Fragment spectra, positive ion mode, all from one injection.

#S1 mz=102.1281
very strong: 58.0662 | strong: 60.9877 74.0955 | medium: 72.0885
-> The ion is C6H16N+. A better scan would help confirm this. RT 25.0 min.

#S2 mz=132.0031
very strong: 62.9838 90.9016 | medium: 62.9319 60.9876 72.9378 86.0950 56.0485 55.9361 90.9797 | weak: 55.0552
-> Likely inorganic or metal-containing ion. Estimated probability 0.80. RT 25.0 min.

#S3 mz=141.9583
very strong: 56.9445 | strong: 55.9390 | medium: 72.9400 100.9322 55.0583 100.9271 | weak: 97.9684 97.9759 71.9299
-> Likely inorganic or metal-containing ion. A better scan would help confirm this. Estimated probability 0.78. RT 25.0 min.

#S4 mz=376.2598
very strong: 376.2599 [precursor] | medium: 302.1869 [C17H24N3O2+ (loss of C4H10O)] 292.2023 [C16H26N3O2+ (loss of C5H8O)] 358.2507 [C21H32N3O2+ (loss of H2O)] 293.1840 275.1765 [C16H23N2O2+] | weak: 209.1274 57.0749 98.9851 191.1138
-> Tentatively CC(C)(C)C(=O)Nc1cc(NC(=O)C(C)(C)C)cc(NC(=O)C(C)(C)C)c1 (C21H33N3O3, [M+H]+). A better scan would help confirm this. Estimated probability 0.65. RT 25.1 min.
Candidates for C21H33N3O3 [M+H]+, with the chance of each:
CC(C)(C)C(=O)Nc1cc(NC(=O)C(C)(C)C)cc(NC(=O)C(C)(C)C)c1, p=0.65
none of these, p=0.35

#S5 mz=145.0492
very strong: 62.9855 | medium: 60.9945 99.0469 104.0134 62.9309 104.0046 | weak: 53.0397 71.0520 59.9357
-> The ion is C6H9O4+. Much of the strong signal is not assigned to this ion. RT 25.1 min.

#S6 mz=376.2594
very strong: 376.2585 [precursor] | medium: 302.1847 292.2008 [C16H26N3O2+ (loss of C5H8O)] 275.1748 [C16H23N2O2+] 209.1288 [C11H17N2O2+] 293.1855 [C16H25N2O3+ (loss of C5H9N)] | weak: 218.1282 [C12H16N3O+] 57.0729 126.0548 [C6H8NO2+] 125.0718 [C6H9N2O+]
-> The ion is C21H34N3O3+. A better scan would help confirm this. Estimated probability 0.91. RT 25.1 min.

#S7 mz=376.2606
very strong: 376.2600 [precursor] | medium: 302.1861 [C17H24N3O2+ (loss of C4H10O)] 292.2028 [C16H26N3O2+ (loss of C5H8O)] 275.1764 [C16H23N2O2+] 293.1870 [C16H25N2O3+ (loss of C5H9N)] 209.1259 218.1277 | weak: 57.0735 358.2531 125.0720 [C6H9N2O+]
-> Tentatively CC(C)(C)C(=O)Nc1cc(NC(=O)C(C)(C)C)cc(NC(=O)C(C)(C)C)c1 (C21H33N3O3, [M+H]+). A better scan would help confirm this. Estimated probability 0.68. RT 25.1 min.
Candidates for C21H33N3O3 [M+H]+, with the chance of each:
CC(C)(C)C(=O)Nc1cc(NC(=O)C(C)(C)C)cc(NC(=O)C(C)(C)C)c1, p=0.68
none of these, p=0.32

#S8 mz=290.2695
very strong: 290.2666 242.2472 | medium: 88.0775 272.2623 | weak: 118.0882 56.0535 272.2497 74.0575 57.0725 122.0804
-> Ranked ion formulas (unconfirmed): C16H36NO3+ (34% of fragment height). The first would be C16H35NO3 as [M+H]+. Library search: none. RT 25.2 min.

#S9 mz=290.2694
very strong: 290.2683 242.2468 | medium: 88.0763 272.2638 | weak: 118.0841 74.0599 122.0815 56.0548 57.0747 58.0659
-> The ion is C16H36NO3+. A better scan would help confirm this. RT 25.2 min.

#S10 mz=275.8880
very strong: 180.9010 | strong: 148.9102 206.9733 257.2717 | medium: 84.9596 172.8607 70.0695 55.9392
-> Likely inorganic or metal-containing ion. Estimated probability 0.65. RT 25.3 min.

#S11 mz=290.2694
very strong: 290.2696 [precursor] 242.2493 [C15H32NO+ (loss of CH4O2)] | medium: 88.0774 118.0865 [C5H12NO2+] 56.0534 | weak: 74.0629 57.0738 272.2619 58.0696 71.0875
-> C16H36NO3+; most likely C16H35NO3 as [M+H]+. No structure assigned. A better scan would help confirm this. Estimated probability 0.76. RT 25.3 min.
Candidates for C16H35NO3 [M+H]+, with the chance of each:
N,N-bis(2-hydroxyethyl)dodecan-1-amine oxide, CCCCCCCCCCCC[N+]([O-])(CCO)CCO, p=0.42
none of these, p=0.58

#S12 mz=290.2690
very strong: 290.2695 [precursor] 242.2479 [C15H32NO+ (loss of CH4O2)] | medium: 88.0764 [C4H10NO+] 118.0844 | weak: 56.0529 122.0812 [C4H12NO3+] 57.0717 74.0630 272.2518 71.0857
-> C16H36NO3+; most likely C16H35NO3 as [M+H]+. No structure assigned. A better scan would help confirm this. Estimated probability 0.76. RT 25.3 min.
Candidates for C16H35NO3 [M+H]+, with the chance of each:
N,N-bis(2-hydroxyethyl)dodecan-1-amine oxide, CCCCCCCCCCCC[N+]([O-])(CCO)CCO, p=0.42
none of these, p=0.58

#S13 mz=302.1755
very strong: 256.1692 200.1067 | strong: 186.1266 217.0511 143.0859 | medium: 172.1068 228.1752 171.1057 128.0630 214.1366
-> Neutral losses: C2H2O3 to 228.1752. By mass alone: 143.0859 C11H11+. No confident formula. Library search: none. RT 25.5 min.

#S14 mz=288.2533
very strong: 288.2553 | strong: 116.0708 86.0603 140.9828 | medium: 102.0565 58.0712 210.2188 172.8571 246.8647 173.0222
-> Best ion formula, uncertain: C16H34NO3+. RT 25.6 min.

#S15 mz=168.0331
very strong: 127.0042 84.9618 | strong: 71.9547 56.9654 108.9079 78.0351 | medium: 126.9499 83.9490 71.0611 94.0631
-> No confident formula. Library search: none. RT 25.8 min.

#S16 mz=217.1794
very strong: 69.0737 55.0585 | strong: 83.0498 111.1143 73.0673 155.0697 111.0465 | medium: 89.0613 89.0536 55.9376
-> The ion is C12H25O3+. A better scan would help confirm this. Much of the strong signal is not assigned to this ion. RT 25.8 min.

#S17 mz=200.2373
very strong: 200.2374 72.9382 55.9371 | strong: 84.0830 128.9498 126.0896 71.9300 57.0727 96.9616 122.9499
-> Best ion formula, uncertain: C13H30N+. Much of the strong signal is not assigned to this ion. RT 25.8 min.

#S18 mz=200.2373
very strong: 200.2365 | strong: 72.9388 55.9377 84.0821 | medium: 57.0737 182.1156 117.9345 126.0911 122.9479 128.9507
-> Best ion formula, uncertain: C13H30N+. Much of the strong signal is not assigned to this ion. RT 25.9 min.

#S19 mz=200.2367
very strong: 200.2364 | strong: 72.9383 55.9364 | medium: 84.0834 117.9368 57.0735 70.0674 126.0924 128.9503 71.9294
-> Best ion formula, uncertain: C13H30N+. Much of the strong signal is not assigned to this ion. RT 25.9 min.

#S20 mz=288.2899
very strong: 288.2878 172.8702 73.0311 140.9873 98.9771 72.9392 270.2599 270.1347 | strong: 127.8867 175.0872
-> Best ion formula, uncertain: C17H38NO2+. Much of the strong signal is not assigned to this ion. RT 25.9 min.

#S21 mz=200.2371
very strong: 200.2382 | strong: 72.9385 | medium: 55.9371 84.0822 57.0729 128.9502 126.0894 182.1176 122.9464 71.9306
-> Best ion formula, uncertain: C13H30N+. RT 25.9 min.

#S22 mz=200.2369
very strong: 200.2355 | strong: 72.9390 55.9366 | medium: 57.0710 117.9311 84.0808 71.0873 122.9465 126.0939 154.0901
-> No confident formula. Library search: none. RT 25.9 min.

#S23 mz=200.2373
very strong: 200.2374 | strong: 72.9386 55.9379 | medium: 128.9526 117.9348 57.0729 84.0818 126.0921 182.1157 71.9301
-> Best ion formula, uncertain: C13H30N+. Much of the strong signal is not assigned to this ion. RT 25.9 min.

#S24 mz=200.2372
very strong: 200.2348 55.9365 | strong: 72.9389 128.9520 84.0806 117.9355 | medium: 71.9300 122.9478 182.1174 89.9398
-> No confident formula. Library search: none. RT 25.9 min.

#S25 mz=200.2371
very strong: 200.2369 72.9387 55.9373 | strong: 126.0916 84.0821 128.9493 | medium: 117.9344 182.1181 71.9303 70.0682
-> Best ion formula, uncertain: C13H30N+. Much of the strong signal is not assigned to this ion. RT 26.0 min.

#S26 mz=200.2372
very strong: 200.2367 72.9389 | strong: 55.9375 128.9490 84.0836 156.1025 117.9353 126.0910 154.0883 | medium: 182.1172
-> Best ion formula, uncertain: C13H30N+. Much of the strong signal is not assigned to this ion. RT 26.0 min.

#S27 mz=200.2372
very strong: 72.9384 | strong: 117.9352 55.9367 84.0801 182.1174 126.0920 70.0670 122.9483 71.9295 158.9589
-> Best ion formula, uncertain: C13H30N+. Much of the strong signal is not assigned to this ion. RT 26.0 min.

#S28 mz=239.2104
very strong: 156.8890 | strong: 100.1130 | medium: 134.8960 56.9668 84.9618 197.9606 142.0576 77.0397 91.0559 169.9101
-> By mass alone: 100.1130 C6H14N+. No confident formula. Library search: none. RT 26.1 min.

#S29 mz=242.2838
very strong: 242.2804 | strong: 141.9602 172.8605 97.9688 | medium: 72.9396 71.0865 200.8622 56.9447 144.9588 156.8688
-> By mass alone: 71.0865 C5H11+. No confident formula. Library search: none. RT 26.1 min.

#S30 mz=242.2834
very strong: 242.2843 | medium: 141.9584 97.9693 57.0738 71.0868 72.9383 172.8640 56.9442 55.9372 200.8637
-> The ion is C16H36N+. A better scan would help confirm this. RT 26.2 min.

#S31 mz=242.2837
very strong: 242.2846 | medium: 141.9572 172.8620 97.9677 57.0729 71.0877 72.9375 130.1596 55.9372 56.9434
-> The ion is C16H36N+. RT 26.2 min.

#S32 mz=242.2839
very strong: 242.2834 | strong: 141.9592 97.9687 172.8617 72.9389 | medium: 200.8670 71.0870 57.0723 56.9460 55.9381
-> Best ion formula, uncertain: C16H36N+. Much of the strong signal is not assigned to this ion. RT 26.3 min.

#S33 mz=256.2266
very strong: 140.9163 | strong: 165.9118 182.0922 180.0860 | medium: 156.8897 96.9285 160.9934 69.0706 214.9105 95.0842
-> Best ion formula, uncertain: C15H30NO2+. Much of the strong signal is not assigned to this ion. RT 26.3 min.

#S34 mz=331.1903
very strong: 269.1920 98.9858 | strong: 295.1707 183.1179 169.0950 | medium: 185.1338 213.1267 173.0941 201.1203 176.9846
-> Best ion formula, uncertain: C20H27O4+. RT 26.3 min.

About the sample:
Source given for the study: vinegar
Mass spectrometer: Agilent 5977B,  TripleTOF5600
This injection: material: commercial vinegar
Data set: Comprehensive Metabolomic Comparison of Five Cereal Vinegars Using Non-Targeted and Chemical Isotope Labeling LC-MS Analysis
Keywords: GC-MS, LC-MS
Repository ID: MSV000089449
